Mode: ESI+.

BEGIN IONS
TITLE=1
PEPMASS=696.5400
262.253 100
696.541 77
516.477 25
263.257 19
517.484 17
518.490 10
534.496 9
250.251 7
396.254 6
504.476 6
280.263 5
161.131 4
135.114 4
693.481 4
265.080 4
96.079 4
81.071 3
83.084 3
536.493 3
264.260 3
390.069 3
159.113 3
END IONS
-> C40H74NO8+; most likely C40H73NO8 as [M+H]+. No structure assigned. Likely class: Sphingolipids. This scan alone may not settle the call. Estimated probability 0.78. Elutes at 11.5 min.
Fragment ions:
262.253 C18H32N+
280.263 C18H34NO+
504.476 C33H62NO2+
516.477 C34H62NO2+
517.484 C31H65O5+
696.541 precursor

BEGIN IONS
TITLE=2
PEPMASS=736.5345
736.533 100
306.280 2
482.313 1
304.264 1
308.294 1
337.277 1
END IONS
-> Ion formula probably C40H75NNaO9+. This scan alone may not settle the call. Estimated probability 0.71. Elutes at 11.5 min.
Fragment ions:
304.264 C20H34NO+
306.280 C20H36NO+
337.277 C24H35N+•
482.313 C26H44NO7+
736.533 precursor

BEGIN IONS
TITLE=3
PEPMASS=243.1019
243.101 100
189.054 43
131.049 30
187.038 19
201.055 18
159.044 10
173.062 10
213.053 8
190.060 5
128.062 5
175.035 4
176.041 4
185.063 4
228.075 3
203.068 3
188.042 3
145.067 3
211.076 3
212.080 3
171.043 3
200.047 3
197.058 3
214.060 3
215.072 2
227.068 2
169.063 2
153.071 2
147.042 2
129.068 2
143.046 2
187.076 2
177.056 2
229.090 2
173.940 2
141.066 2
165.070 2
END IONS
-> Ion formula C15H15O3+; adduct and structure open. This scan alone may not settle the call. Estimated probability 0.97. Elutes at 11.5 min.
Possible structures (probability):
Auraptenol, C=C(C)C(O)Cc1c(OC)ccc2ccc(=O)oc12 as [M+H-H2O]+ 0.19
Micromarin F, COc1ccc2ccc(=O)oc2c1CC=C(C)CO as [M+H-H2O]+ 0.05
7-methoxy-8-[(1Z,3E)-penta-1,3-dienyl]chromen-2-one, CC=CC=Cc1c(OC)ccc2ccc(=O)oc12 as [M+H]+ 0.04
not listed 0.72
Fragment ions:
128.062 C10H8+•
131.049 C9H7O+
159.044 C10H7O2+ loss of C5H8O
171.043 C11H7O2+ loss of C4H8O
187.076 C12H11O2+ loss of C3H4O
189.054 C11H9O3+ loss of C4H6
201.055 C12H9O3+ loss of C3H6
211.076 C14H11O2+ loss of CH4O
243.101 precursor

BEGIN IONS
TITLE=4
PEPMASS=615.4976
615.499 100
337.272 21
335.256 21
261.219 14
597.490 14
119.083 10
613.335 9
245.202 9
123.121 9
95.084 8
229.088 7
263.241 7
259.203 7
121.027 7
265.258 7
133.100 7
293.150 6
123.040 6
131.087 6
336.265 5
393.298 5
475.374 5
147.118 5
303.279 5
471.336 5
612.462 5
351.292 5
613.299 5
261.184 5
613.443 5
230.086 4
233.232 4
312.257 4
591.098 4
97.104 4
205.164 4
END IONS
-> Ion formula C39H67O5+; adduct and structure open. Elutes at 11.5 min.

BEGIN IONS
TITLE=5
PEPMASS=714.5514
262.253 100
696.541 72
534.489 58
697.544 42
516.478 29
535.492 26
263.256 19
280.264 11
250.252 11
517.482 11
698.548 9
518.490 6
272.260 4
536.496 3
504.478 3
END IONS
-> Tentatively the lipid HexCer 34:2;O3 (C40H75NO9, [M+H]+). Estimated probability 0.52. Elutes at 11.6 min.
Fragment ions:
250.252 C17H32N+
262.253 C18H32N+
280.264 C18H34NO+
516.478 C34H62NO2+
534.489 C34H64NO3+
696.541 C40H74NO8+ loss of H2O

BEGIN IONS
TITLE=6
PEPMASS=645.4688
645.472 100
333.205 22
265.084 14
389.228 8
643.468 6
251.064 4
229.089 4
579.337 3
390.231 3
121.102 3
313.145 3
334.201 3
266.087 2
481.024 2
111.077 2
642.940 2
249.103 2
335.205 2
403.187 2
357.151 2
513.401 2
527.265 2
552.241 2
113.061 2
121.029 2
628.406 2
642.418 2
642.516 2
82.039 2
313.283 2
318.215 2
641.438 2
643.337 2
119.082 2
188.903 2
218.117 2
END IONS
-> Ion formula probably C37H66NaO7+. This scan alone may not settle the call. Estimated probability 0.84. Elutes at 11.6 min.
Possible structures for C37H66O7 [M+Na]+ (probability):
Bullatacin, CCCCCCCCCCC(O)C1CCC(C2CCC(C(O)CCCCCCCCCCC(O)CC3=CC(C)OC3=O)O2)O1 0.08
Bullatacinone, CCCCCCCCCCC(O)C1CCC(C2CCC(C(O)CCCCCCCCCCC3CC(CC(C)=O)C(=O)O3)O2)O1 0.06
not listed 0.86
Fragment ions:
111.077 C5H12NaO+
121.029 C7H5O2+
121.102 C9H13+
333.205 C18H30NaO4+
335.205 C16H31O7+
645.472 precursor

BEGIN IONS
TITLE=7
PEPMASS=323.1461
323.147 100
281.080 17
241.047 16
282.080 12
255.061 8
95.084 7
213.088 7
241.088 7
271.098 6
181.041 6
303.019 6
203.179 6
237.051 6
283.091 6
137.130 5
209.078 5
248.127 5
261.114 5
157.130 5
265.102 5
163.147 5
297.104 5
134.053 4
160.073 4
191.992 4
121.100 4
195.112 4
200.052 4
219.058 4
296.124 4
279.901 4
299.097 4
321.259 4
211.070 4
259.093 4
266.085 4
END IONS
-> Ion formula probably C15H24NaO6+. This spectrum alone may not be enough to confirm it. Elutes at 11.6 min.

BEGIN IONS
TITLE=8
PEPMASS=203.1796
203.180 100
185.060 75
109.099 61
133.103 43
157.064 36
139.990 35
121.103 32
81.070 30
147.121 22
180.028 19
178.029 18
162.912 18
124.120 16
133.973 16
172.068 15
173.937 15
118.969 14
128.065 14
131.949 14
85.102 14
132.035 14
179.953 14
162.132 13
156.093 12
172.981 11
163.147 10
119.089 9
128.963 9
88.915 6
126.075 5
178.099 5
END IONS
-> Ion formula probably C15H23+. Some main peaks are unassigned, so the spectrum may be mixed. Elutes at 11.6 min.

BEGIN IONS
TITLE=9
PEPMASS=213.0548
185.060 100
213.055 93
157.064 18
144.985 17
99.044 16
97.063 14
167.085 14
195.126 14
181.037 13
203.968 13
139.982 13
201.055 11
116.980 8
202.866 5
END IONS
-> Ion formula probably C13H9O3+. Estimated probability 0.89. Elutes at 11.6 min.
Fragment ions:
157.064 C11H9O+ loss of C2O2
185.060 C12H9O2+ loss of CO
213.055 precursor

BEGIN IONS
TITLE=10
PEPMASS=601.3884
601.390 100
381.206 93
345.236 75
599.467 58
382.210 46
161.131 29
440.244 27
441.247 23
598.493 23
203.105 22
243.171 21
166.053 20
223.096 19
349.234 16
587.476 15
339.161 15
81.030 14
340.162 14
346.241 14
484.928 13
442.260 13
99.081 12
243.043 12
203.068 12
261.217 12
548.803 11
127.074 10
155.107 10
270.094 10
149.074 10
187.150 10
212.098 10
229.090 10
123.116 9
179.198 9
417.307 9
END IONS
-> By mass alone: 155.107 C9H15O2+, 99.081 C6H11O+. Elutes at 11.6 min.

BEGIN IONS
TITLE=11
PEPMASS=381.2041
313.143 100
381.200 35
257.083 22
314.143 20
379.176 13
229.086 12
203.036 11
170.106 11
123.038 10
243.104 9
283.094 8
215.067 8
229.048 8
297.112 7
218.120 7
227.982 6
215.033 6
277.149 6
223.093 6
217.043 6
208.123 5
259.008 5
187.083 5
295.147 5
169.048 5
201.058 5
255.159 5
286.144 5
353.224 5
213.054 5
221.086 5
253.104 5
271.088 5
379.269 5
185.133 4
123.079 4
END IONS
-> Ion formula probably C22H30NaO4+. Elutes at 11.6 min.

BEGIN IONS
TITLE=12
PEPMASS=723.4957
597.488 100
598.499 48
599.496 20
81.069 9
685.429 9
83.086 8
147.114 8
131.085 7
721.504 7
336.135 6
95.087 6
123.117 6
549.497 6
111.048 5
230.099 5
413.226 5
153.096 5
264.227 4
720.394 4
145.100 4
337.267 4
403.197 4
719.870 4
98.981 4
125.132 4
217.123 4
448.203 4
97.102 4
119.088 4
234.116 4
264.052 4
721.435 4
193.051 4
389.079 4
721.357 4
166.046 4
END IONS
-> C41H72O8P+; most likely C41H71O8P as [M+H]+. No structure assigned. Likely class: Glycerophospholipids. Estimated probability 0.75. Elutes at 11.6 min.
Possible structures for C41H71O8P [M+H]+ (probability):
CCC=CCC=CCC=CCC=CCCCCCCCCC(=O)OC(COC(=O)CCCCCCCC=CCCCC)COP(=O)(O)OCC 0.10
CCC=CCC=CCC=CCCCCCCCCCC(=O)OC(COC(=O)CCCCCCCC=CCC=CCCC)COP(=O)(O)OCC 0.09
CCC=CCC=CCC=CCCCCCCCC(=O)OC(COC(=O)CCCCCCCC=CCC=CCCCCC)COP(=O)(O)OCC 0.09
CCC=CCC=CCC=CCCCCCC(=O)OC(COC(=O)CCCCCCCCCC=CCC=CCCCCC)COP(=O)(O)OCC 0.06
CCC=CCC=CCC=CCC=CCCCCCCC(=O)OC(COC(=O)CCCCCCCC=CCCCCCC)COP(=O)(O)OCC 0.04
not listed 0.62
Fragment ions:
83.086 C6H11+
123.117 C9H15+
125.132 C9H17+
131.085 C10H11+
217.123 C14H17O2+
598.499 C39H66O4+•

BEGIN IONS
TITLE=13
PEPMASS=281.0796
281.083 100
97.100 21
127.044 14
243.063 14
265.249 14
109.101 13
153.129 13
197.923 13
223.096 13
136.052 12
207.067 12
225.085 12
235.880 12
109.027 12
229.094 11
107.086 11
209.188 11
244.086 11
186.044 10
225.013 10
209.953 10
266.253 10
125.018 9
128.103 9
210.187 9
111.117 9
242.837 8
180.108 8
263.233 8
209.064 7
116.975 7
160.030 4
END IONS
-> By mass alone: 111.117 C8H15+, 109.101 C8H13+, 107.086 C8H11+. Elutes at 11.7 min.

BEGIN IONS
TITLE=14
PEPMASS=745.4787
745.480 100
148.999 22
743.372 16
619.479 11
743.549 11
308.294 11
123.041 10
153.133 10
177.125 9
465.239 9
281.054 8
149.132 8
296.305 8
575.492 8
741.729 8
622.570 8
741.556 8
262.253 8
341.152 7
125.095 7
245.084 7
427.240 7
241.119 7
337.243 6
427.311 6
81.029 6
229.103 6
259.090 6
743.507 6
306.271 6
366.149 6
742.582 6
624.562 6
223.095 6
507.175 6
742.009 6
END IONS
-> Ion formula probably C41H71NaO8P+. Another ion of the same compound would help confirm this. Elutes at 11.7 min.

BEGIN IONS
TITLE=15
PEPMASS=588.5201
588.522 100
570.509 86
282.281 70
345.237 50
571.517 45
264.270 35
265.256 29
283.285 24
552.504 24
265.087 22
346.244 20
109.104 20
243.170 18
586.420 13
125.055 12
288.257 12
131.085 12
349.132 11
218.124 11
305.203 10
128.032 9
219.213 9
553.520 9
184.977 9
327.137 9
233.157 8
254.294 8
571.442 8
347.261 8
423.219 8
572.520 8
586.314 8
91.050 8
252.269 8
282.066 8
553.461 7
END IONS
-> Ion formula probably C34H70NO6+. Elutes at 11.7 min.

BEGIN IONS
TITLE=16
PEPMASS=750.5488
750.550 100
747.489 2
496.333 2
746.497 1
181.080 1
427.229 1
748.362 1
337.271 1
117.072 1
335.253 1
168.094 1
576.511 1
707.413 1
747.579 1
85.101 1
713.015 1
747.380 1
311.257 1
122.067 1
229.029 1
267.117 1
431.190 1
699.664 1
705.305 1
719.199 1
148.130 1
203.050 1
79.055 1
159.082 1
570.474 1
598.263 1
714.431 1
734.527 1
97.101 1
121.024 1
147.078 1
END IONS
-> Ion formula C41H77NNaO9+; adduct and structure open. Another ion of the same compound would help confirm this. Elutes at 11.7 min.

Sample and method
Organism or sample type: Citrus sinensis
Acquired on: maXis 4G
Preparation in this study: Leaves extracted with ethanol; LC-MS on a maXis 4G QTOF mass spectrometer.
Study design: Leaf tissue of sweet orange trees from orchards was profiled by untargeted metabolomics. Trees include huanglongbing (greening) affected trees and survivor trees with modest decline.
Material: leaf
Method: maXis 4G LC-MS
Extract: ethanol
Project: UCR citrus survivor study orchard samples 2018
